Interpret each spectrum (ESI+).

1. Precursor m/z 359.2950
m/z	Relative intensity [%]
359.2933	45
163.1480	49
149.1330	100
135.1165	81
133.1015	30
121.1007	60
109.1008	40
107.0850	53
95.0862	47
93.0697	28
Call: [M+H-H2O]+ of C24H40O3; best candidate, uncertain: Lithocholic acid, CC(CCC(=O)O)C1CCC2C3CCC4CC(O)CCC4(C)C3CCC12C. Likely class: Steroids and steroid derivatives. (p = 0.60). RT 7.0 min.
Assigned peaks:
  m/z 93.0697 C7H9+
  m/z 95.0862 C7H11+
  m/z 107.0850 C8H11+
  m/z 109.1008 C8H13+
  m/z 121.1007 C9H13+
  m/z 133.1015 C10H13+
  m/z 135.1165 C10H15+
  m/z 149.1330 C11H17+
  m/z 163.1480 C12H19+
  m/z 359.2933 precursor
Ranked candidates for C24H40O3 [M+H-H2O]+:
  0.60 Lithocholic acid, CC(CCC(=O)O)C1CCC2C3CCC4CC(O)CCC4(C)C3CCC12C
  0.04 CC(CCC(=O)O)C1CCC2C3CCC4CCCC(O)C4(C)C3CCC12C
  0.03 7alpha-Hydroxy-5beta-cholan-24-oic Acid, CC(CCC(=O)O)C1CCC2C3C(O)CC4CCCCC4(C)C3CCC12C
  0.33 something else

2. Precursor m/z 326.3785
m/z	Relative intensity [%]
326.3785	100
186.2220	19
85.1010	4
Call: [M]+ of C22H48N: Didecyl-dimethylammonium, CCCCCCCCCC[N+](C)(C)CCCCCCCCCC, or an isomer much like it. Likely class: Organonitrogen compounds. (p = 0.91). RT 7.3 min.
Assigned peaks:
  m/z 85.1010 C6H13+
  m/z 186.2220 C12H28N+
  m/z 326.3785 precursor
Ranked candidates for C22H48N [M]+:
  0.91 Didecyl-dimethylammonium, CCCCCCCCCC[N+](C)(C)CCCCCCCCCC
  0.09 something else

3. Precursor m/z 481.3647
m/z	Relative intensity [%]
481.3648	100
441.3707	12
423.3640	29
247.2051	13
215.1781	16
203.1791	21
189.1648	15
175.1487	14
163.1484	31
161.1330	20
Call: Ion C30H50NaO3+, likely [M+Na]+ of C30H50O3; structure open. (p = 0.86). RT 7.4 min.
Assigned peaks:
  m/z 161.1330 C12H17+
  m/z 163.1484 C12H19+
  m/z 175.1487 C13H19+
  m/z 203.1791 C15H23+
  m/z 247.2051 C17H27O+
  m/z 481.3648 precursor

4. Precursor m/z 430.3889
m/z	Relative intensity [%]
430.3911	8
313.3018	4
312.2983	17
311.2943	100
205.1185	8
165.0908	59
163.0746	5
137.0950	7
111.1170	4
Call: Composition C25H52NO4+; not identified further. This scan alone may not settle the call. (p = 0.94). RT 7.5 min.
Assigned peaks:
  m/z 111.1170 C8H15+
  m/z 165.0908 C10H13O2+
  m/z 311.2943 C20H39O2+
  m/z 430.3911 precursor

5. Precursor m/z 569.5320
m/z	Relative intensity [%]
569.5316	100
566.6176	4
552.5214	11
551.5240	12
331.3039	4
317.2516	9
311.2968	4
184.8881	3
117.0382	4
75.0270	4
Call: Likely inorganic or metal-containing ion. This scan alone may not settle the call. (p = 0.78). RT 8.4 min.

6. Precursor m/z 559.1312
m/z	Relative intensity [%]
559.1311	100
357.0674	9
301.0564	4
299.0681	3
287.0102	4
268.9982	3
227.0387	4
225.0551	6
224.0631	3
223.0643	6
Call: Likely siloxane background ion. This scan alone may not settle the call. (p = 0.93). RT 8.5 min.

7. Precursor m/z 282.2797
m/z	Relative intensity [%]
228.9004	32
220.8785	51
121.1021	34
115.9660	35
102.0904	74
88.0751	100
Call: Ion C18H36NO+, likely [M+H]+ of C18H35NO; structure open. (p = 0.83). RT 8.6 min.
Assigned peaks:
  m/z 88.0751 C4H10NO+
  m/z 102.0904 C5H12NO+
  m/z 121.1021 C9H13+

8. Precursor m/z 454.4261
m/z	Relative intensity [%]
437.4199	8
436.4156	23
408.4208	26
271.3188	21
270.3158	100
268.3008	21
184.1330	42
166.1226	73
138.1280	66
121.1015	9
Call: [M+H]+ of C28H55NO3; a weak lead is 10-(octadecylamino)-10-oxodecanoic acid, CCCCCCCCCCCCCCCCCCNC(=O)CCCCCCCCC(=O)O or something close to it. Likely class: Fatty Acyls. (p = 0.69). RT 9.2 min.
Assigned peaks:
  m/z 121.1015 C9H13+
  m/z 138.1280 C9H16N+
  m/z 166.1226 C10H16NO+
  m/z 184.1330 C10H18NO2+
  m/z 268.3008 C18H38N+
  m/z 270.3158 C18H40N+
  m/z 408.4208 C27H54NO+
  m/z 436.4156 C28H54NO2+
Ranked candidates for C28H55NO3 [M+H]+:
  0.69 10-(octadecylamino)-10-oxodecanoic acid, CCCCCCCCCCCCCCCCCCNC(=O)CCCCCCCCC(=O)O
  0.31 something else

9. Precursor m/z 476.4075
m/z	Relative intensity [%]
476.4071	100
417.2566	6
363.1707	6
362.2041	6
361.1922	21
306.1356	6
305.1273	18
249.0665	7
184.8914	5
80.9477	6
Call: Composition C28H55NNaO3+; not identified further. Another ion of the same compound would help confirm this. RT 9.3 min.

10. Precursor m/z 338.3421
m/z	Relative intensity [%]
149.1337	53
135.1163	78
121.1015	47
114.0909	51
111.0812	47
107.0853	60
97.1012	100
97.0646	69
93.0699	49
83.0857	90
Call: Ion C22H44NO+, likely [M+H]+ of C22H43NO; structure open. Likely class: Fatty Acyls. (p = 0.96). RT 9.3 min.
Assigned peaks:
  m/z 83.0857 C6H11+
  m/z 93.0699 C7H9+
  m/z 97.0646 C6H9O+
  m/z 97.1012 C7H13+
  m/z 107.0853 C8H11+
  m/z 111.0812 C7H11O+
  m/z 114.0909 C6H12NO+
  m/z 121.1015 C9H13+
  m/z 135.1163 C10H15+

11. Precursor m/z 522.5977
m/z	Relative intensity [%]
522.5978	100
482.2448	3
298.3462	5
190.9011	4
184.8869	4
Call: Composition C36H76N+; not identified further. RT 9.3 min.

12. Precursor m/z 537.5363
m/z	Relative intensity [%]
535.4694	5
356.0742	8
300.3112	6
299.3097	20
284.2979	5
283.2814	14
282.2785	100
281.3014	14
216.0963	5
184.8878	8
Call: [M+H]+ of C34H68N2O2; a weak lead is N-[2-(hexadecanoylamino)ethyl]hexadecanamide, CCCCCCCCCCCCCCCC(=O)NCCNC(=O)CCCCCCCCCCCCCCC or something close to it. Likely class: Fatty Acyls. This scan alone may not settle the call. (p = 0.68). RT 9.5 min.
Assigned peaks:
  m/z 282.2785 C18H36NO+
Ranked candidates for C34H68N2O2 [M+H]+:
  0.68 N-[2-(hexadecanoylamino)ethyl]hexadecanamide, CCCCCCCCCCCCCCCC(=O)NCCNC(=O)CCCCCCCCCCCCCCC
  0.32 something else

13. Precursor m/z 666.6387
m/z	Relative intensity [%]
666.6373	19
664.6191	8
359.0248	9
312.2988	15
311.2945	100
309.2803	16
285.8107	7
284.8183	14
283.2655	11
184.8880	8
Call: Likely siloxane background ion. This scan alone may not settle the call. (p = 0.92). RT 9.7 min.

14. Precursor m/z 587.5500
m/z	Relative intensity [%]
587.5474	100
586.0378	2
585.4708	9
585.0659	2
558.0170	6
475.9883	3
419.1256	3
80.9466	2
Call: Composition C36H72N2NaO2+; not identified further. Another ion of the same compound would help confirm this. RT 9.9 min.

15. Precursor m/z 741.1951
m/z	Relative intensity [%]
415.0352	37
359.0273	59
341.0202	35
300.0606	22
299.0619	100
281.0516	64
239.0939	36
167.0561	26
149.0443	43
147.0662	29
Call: Low-mass fragments fit 167.0561 C6H7N4O2+, 149.0443 C5H9O5+, 147.0662 C7H7N4+. RT 10.0 min.

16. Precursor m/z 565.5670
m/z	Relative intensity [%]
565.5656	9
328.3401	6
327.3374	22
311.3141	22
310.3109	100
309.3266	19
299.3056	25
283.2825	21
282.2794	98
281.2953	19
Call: Likely N-[2-(hexadecanoylamino)ethyl]octadecanamide, CCCCCCCCCCCCCCCCCC(=O)NCCNC(=O)CCCCCCCCCCCCCCC or a close isomer (C36H72N2O2, [M+H]+). Likely class: Fatty Acyls. (p = 0.73). RT 10.0 min.
Assigned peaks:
  m/z 281.2953 C18H37N2+
  m/z 282.2794 C18H36NO+
  m/z 299.3056 C18H39N2O+
  m/z 309.3266 C20H41N2+
  m/z 310.3109 C20H40NO+
  m/z 327.3374 C20H43N2O+
  m/z 565.5656 precursor
Ranked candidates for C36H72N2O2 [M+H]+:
  0.73 N-[2-(hexadecanoylamino)ethyl]octadecanamide, CCCCCCCCCCCCCCCCCC(=O)NCCNC(=O)CCCCCCCCCCCCCCC
  0.27 something else

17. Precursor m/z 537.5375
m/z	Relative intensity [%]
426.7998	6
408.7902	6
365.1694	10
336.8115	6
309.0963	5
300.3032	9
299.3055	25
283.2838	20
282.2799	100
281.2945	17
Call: [M+H]+ of C34H68N2O2; a weak lead is N-[2-(hexadecanoylamino)ethyl]hexadecanamide, CCCCCCCCCCCCCCCC(=O)NCCNC(=O)CCCCCCCCCCCCCCC or something close to it. This scan alone may not settle the call. (p = 0.63). RT 10.1 min.
Assigned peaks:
  m/z 281.2945 C18H37N2+
  m/z 282.2799 C18H36NO+
  m/z 299.3055 C18H39N2O+
Ranked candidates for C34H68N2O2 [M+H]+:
  0.63 N-[2-(hexadecanoylamino)ethyl]hexadecanamide, CCCCCCCCCCCCCCCC(=O)NCCNC(=O)CCCCCCCCCCCCCCC
  0.37 something else

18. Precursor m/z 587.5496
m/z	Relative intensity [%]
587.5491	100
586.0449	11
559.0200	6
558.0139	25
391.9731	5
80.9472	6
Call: Composition C36H72N2NaO2+; not identified further. Another ion of the same compound would help confirm this. RT 10.4 min.

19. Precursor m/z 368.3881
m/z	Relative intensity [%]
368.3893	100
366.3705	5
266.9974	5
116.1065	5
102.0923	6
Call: Ion formula probably C24H50NO+. This scan alone may not settle the call. (p = 0.71). RT 10.5 min.
Assigned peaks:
  m/z 102.0923 C5H12NO+
  m/z 116.1065 C6H14NO+
  m/z 368.3893 precursor
Ranked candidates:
  0.07 N-hexyloctadecanamide, CCCCCCCCCCCCCCCCCC(=O)NCCCCCC as [M+H]+
  0.04 4-methyl-N-octadecylpentanamide, CCCCCCCCCCCCCCCCCCNC(=O)CCC(C)C as [M+H]+
  0.03 4-ethyl-4-octadecylmorpholin-4-ium, CCCCCCCCCCCCCCCCCC[N+]1(CC)CCOCC1 as [M]+
  0.86 something else

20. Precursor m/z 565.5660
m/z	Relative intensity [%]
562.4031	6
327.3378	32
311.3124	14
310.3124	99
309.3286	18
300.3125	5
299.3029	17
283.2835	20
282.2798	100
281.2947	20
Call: Ion formula probably C36H73N2O2+. This spectrum alone may not be enough to confirm it. RT 10.6 min.

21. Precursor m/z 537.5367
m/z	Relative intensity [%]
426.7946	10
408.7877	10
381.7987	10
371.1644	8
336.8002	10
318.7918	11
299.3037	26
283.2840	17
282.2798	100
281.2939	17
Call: [M+H]+ of C34H68N2O2; a weak lead is N-[2-(hexadecanoylamino)ethyl]hexadecanamide, CCCCCCCCCCCCCCCC(=O)NCCNC(=O)CCCCCCCCCCCCCCC or something close to it. Likely class: Fatty Acyls. (p = 0.65). RT 10.6 min.
Assigned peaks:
  m/z 282.2798 C18H36NO+
Ranked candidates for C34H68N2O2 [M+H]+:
  0.65 N-[2-(hexadecanoylamino)ethyl]hexadecanamide, CCCCCCCCCCCCCCCC(=O)NCCNC(=O)CCCCCCCCCCCCCCC
  0.35 something else

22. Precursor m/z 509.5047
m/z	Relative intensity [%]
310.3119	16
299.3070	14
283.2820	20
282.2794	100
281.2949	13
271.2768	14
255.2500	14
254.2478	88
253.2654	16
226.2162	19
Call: [M+H]+ of C32H64N2O2; a weak lead is N-[2-(tetradecanoylamino)ethyl]hexadecanamide, CCCCCCCCCCCCCCCC(=O)NCCNC(=O)CCCCCCCCCCCCC or something close to it. Likely class: Fatty Acyls. (p = 0.50). RT 10.7 min.
Assigned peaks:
  m/z 226.2162 C14H28NO+
  m/z 254.2478 C16H32NO+
  m/z 281.2949 C18H37N2+
  m/z 282.2794 C18H36NO+
Ranked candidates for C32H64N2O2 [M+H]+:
  0.50 N-[2-(tetradecanoylamino)ethyl]hexadecanamide, CCCCCCCCCCCCCCCC(=O)NCCNC(=O)CCCCCCCCCCCCC
  0.50 something else

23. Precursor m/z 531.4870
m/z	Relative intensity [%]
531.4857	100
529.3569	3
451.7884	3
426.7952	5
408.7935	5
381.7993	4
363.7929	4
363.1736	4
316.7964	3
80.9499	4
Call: Composition C32H64N2NaO2+; not identified further. Another ion of the same compound would help confirm this. RT 10.7 min.

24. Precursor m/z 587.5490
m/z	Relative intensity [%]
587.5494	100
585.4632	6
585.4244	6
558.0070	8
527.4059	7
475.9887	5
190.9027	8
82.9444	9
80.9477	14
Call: Likely inorganic or metal-containing ion. This scan alone may not settle the call. (p = 0.78). RT 11.1 min.

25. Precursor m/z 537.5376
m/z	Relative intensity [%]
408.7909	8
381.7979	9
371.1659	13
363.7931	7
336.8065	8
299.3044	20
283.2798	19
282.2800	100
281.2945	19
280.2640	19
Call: [M+H]+ of C34H68N2O2; a weak lead is N-[2-(hexadecanoylamino)ethyl]hexadecanamide, CCCCCCCCCCCCCCCC(=O)NCCNC(=O)CCCCCCCCCCCCCCC or something close to it. Likely class: Fatty Acyls. (p = 0.69). RT 11.2 min.
Assigned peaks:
  m/z 280.2640 C18H34NO+
  m/z 281.2945 C18H37N2+
  m/z 282.2800 C18H36NO+
Ranked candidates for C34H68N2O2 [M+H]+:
  0.69 N-[2-(hexadecanoylamino)ethyl]hexadecanamide, CCCCCCCCCCCCCCCC(=O)NCCNC(=O)CCCCCCCCCCCCCCC
  0.31 something else

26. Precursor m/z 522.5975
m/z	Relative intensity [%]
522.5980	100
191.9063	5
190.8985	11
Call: Ion formula probably C36H76N+. This scan alone may not settle the call. RT 11.4 min.

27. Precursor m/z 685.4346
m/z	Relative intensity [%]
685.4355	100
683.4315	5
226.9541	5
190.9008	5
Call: Ion formula probably C42H63NaO4P+. Another ion of the same compound would help confirm this. RT 11.4 min.

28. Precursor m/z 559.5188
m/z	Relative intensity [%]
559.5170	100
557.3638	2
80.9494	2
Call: Likely inorganic or metal-containing ion. This scan alone may not settle the call. (p = 0.78). RT 11.5 min.

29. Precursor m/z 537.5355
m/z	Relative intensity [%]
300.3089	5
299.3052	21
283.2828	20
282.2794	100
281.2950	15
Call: [M+H]+ of C34H68N2O2; a weak lead is N-[2-(hexadecanoylamino)ethyl]hexadecanamide, CCCCCCCCCCCCCCCC(=O)NCCNC(=O)CCCCCCCCCCCCCCC or something close to it. Likely class: Fatty Acyls. (p = 0.68). RT 11.5 min.
Assigned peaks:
  m/z 281.2950 C18H37N2+
  m/z 282.2794 C18H36NO+
  m/z 299.3052 C18H39N2O+
Ranked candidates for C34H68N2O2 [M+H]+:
  0.68 N-[2-(hexadecanoylamino)ethyl]hexadecanamide, CCCCCCCCCCCCCCCC(=O)NCCNC(=O)CCCCCCCCCCCCCCC
  0.32 something else

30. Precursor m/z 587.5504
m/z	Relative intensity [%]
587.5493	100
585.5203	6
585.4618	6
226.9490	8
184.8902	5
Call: Likely inorganic or metal-containing ion. (p = 0.65). RT 11.7 min.

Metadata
Organism: Acinonyx jubatus
Acquired on: maXis
Method: C18 UHPLC, maXis Q-TOF, positive mode
Material: feces
Treatment: beef-only diet
Extract: 50% methanol
Dataset: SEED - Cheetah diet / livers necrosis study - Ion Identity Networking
Keywords: cheetah, liver, diet, food, fecal
MassIVE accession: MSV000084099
